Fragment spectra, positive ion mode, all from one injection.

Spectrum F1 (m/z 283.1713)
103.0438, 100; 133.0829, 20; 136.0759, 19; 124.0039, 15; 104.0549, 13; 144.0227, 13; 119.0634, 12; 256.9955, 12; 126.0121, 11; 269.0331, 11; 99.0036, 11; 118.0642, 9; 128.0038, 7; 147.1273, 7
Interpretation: Tentative composition C12H27O7+. This scan alone may not settle the call. Much of the strong signal is not assigned to this ion. Elutes at 305 s.

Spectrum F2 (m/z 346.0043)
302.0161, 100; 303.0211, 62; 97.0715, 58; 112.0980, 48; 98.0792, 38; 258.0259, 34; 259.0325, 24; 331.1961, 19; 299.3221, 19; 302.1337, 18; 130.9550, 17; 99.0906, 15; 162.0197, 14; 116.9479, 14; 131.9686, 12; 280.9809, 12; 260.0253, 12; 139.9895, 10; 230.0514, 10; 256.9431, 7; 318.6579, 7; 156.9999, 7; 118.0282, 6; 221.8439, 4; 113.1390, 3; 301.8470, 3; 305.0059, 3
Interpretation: Precursor loses CO2 to 302.0161. Fragments with one fitting formula: 99.0906 C5H11N2+. No confident formula. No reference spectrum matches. Elutes at 24 s.

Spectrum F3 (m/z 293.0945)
132.0650, 100 [C5H10NO3+]; 160.0591, 53 [C6H10NO4+]; 114.0533, 44 [C5H8NO2+]; 293.0982, 29 [precursor]; 102.0536, 25 [C4H8NO2+]; 101.0423, 11; 161.0635, 8; 247.0873, 7; 115.0570, 4; 133.0706, 3; 97.0403, 3; 133.9679, 2; 88.0355, 2; 135.0455, 2; 151.9788, 2
Interpretation: [M+H]+ of C10H16N2O8, probably EDTA, O=C(O)CN(CCN(CC(=O)O)CC(=O)O)CC(=O)O. Likely class: Carboxylic acids and derivatives. Elutes at 251 s.
Possible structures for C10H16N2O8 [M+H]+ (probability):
EDTA, O=C(O)CN(CCN(CC(=O)O)CC(=O)O)CC(=O)O 0.89
not listed 0.11

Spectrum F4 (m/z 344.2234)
327.2008, 100 [C14H31O8+]; 133.0852, 34 [C6H13O3+]; 328.2013, 17; 283.1727, 13 [C12H27O7+]; 329.2003, 4; 134.0909, 4; 302.0192, 4; 89.0534, 3
Interpretation: [M+NH4]+ of C14H30O8, probably heptaethylene glycol, OCCOCCOCCOCCOCCOCCOCCO. Likely class: Organooxygen compounds. This scan alone may not settle the call. Elutes at 320 s.
Possible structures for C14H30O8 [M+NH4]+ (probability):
heptaethylene glycol, OCCOCCOCCOCCOCCOCCOCCO 0.89
not listed 0.11

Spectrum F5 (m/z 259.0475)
126.0092, 100; 125.0090, 29; 98.9915, 23; 144.0264, 20; 113.9846, 9; 116.0325, 9; 118.0146, 9; 84.9876, 7; 181.0408, 7; 127.0018, 6 [C5H3O4+]; 128.0042, 5; 97.9841, 5; 124.8947, 5; 145.9442, 4
Interpretation: Ion C8H11N4O4S+, likely [M+H]+ of C8H10N4O4S; structure open. This scan alone may not settle the call. Elutes at 109 s.
Possible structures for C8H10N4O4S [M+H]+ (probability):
CON=C(C(=O)NCC(=O)O)c1csc(N)n1 (in silico) 0.14
not listed 0.86

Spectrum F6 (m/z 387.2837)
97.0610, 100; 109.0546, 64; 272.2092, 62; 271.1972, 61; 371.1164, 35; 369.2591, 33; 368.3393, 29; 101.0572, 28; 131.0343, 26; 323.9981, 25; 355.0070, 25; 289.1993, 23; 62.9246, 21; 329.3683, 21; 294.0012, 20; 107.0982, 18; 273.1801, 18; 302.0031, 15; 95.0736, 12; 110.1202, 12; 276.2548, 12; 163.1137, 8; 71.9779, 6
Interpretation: Tentative composition C25H39O3+. This scan alone may not settle the call. Much of the strong signal is not assigned to this ion. Elutes at 36 s.

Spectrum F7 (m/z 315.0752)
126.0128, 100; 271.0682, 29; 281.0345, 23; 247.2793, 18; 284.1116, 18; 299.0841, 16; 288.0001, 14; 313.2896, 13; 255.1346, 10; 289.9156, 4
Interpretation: Tentative composition C10H16N2NaO8+. This scan alone may not settle the call. Elutes at 250 s.

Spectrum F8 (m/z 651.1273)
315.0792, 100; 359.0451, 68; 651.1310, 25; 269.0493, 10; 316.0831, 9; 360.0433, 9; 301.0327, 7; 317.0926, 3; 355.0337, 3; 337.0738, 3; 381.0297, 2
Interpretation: Ranked ion formulas (unconfirmed): C30H28NaO15+, score 0.13. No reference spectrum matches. Elutes at 94 s.

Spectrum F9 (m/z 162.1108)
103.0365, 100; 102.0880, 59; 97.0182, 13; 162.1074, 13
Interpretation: Tentative composition C7H16NO3+. Much of the strong signal is not assigned to this ion. Elutes at 79 s.

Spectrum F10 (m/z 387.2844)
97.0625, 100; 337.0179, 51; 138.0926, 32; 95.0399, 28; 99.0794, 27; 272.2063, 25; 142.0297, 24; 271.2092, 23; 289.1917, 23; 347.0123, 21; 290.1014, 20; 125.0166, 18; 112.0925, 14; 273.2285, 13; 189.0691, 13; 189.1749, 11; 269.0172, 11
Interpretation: Tentative composition C25H39O3+. This scan alone may not settle the call. Much of the strong signal is not assigned to this ion. Elutes at 283 s.

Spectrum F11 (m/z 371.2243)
371.2281, 100 [precursor]; 133.0851, 94 [C6H13O3+]; 103.0371, 63; 309.1518, 50 [C13H25O8+]; 327.2002, 29 [C14H31O8+]; 283.1702, 26; 279.1423, 24; 89.0542, 15; 328.1976, 14; 284.1858, 11; 355.1771, 9; 134.0897, 6; 280.1628, 6; 297.1430, 6; 356.0276, 6; 177.1248, 5; 294.1543, 5; 99.0582, 5; 293.7992, 5; 265.1524, 5; 119.0616, 4; 192.0888, 4; 269.1565, 4 [C11H25O7+]; 104.0357, 4; 117.0870, 4; 310.1543, 4; 161.0681, 4; 111.0509, 3; 311.0490, 3; 147.0841, 3; 369.1641, 3; 293.1020, 3; 325.2229, 3; 120.0342, 3; 356.1643, 3; 356.8294, 2
Interpretation: Tentative composition C16H35O9+. Elutes at 331 s.

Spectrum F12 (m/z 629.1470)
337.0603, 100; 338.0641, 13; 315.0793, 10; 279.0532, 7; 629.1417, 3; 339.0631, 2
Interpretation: Ranked ion formulas (unconfirmed): C30H29O15+, score 0.38. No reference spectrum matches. Elutes at 91 s.

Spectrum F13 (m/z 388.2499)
371.2276, 100 [C16H35O9+]; 133.0847, 32 [C6H13O3+]; 372.2299, 20; 327.2005, 11 [C14H31O8+]; 283.1751, 8 [C12H27O7+]; 89.0545, 3; 373.2329, 2
Interpretation: [M+NH4]+ of C16H34O9, probably Octaethylene glycol, OCCOCCOCCOCCOCCOCCOCCOCCO. Likely class: Organooxygen compounds. Elutes at 331 s.
Possible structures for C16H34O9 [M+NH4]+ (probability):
Octaethylene glycol, OCCOCCOCCOCCOCCOCCOCCOCCO 0.88
not listed 0.12

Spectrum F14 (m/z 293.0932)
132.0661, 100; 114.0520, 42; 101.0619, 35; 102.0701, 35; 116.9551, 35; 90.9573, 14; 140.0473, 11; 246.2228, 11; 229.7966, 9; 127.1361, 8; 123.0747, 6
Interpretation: Tentative composition C10H17N2O8+. This scan alone may not settle the call. Elutes at 28 s.

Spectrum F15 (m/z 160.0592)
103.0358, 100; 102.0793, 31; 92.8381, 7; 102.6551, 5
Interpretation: Tentative composition C6H10NO4+. This scan alone may not settle the call. Much of the strong signal is not assigned to this ion. Elutes at 93 s.

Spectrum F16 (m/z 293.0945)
132.0650, 100 [C5H10NO3+]; 160.0588, 54 [C6H10NO4+]; 114.0538, 42 [C5H8NO2+]; 293.0946, 25 [precursor]; 102.0506, 21; 101.0429, 8; 161.0621, 6; 133.0662, 5; 103.0555, 3; 88.0292, 2; 104.0772, 2
Interpretation: [M+H]+ of C10H16N2O8, probably EDTA, O=C(O)CN(CCN(CC(=O)O)CC(=O)O)CC(=O)O. Likely class: Carboxylic acids and derivatives. Elutes at 87 s.
Possible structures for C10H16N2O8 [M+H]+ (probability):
EDTA, O=C(O)CN(CCN(CC(=O)O)CC(=O)O)CC(=O)O 0.89
not listed 0.11

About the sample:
Organism: Homo sapiens
MS platform: micrOTOF-Q II
Study design: Metabolomics and lipidomics of cells infected with SARS-CoV-2 to find biomarkers of the inflammatory condition.
Method: HPLC-MS, micrOTOF-Q II
Project: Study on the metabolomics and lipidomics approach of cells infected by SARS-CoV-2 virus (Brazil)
Tags: mass spectrometry, metabolomics, lipidomics, SARS-CoV-2
